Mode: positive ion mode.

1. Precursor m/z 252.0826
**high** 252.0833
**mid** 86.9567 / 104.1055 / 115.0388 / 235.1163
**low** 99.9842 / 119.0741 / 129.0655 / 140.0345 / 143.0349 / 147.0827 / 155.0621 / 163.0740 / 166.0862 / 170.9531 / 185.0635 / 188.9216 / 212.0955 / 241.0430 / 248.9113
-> Ion formula C10H15NNaO5+; adduct and structure open. This ion alone may not settle the call. It comes off at 1.2 min.

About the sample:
Organism: Homo sapiens
MS platform: maXis
Study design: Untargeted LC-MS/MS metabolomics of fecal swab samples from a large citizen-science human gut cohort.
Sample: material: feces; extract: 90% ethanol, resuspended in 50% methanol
Study: AmericanGut3K dataset
Keywords: Fecal
